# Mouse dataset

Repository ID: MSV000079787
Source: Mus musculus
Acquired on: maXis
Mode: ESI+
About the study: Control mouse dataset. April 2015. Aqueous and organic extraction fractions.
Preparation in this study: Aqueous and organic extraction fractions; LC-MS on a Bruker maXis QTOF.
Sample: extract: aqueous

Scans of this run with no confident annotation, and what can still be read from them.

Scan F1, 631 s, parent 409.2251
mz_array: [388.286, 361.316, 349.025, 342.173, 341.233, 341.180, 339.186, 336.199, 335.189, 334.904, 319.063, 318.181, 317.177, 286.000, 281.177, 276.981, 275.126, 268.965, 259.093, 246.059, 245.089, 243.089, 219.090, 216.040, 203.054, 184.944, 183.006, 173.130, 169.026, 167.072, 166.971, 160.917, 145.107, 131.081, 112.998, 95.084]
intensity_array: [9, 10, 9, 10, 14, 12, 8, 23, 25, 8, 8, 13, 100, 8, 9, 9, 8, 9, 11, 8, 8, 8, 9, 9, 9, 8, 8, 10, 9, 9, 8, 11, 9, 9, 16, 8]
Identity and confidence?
Low-mass fragments fit 145.107 C5H13N4O+, 131.081 C5H11N2O2+.

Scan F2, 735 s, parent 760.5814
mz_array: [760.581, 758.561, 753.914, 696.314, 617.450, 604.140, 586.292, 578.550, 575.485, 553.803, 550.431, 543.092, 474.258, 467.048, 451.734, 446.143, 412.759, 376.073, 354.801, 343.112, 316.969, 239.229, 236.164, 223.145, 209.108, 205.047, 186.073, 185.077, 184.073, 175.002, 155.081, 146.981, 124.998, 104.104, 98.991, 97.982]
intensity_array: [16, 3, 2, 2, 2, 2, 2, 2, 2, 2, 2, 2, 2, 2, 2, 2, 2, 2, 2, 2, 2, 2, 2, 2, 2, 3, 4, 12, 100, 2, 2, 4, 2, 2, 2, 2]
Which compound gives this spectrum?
Likely formula C42H82NO8P ([M+H]+, ion C42H83NO8P+). Class: Glycerophospholipids. (p = 0.93).
Peaks:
m/z 760.581 C42H83NO8P+ precursor
m/z 184.073 C5H15NO4P+

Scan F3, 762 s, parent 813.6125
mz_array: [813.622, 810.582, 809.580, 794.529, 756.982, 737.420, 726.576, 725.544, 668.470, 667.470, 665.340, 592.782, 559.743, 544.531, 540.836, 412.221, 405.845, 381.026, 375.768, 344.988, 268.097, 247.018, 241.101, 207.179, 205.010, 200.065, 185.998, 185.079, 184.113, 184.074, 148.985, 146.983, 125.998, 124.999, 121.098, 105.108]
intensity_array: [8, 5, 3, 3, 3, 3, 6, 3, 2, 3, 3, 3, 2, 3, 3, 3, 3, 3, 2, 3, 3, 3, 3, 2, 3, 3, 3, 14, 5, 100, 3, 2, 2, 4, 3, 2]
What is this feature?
Tentative composition C45H86N2O8P+.
Peaks:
m/z 726.576 C42H81NO6P+
m/z 124.999 C2H6O4P+
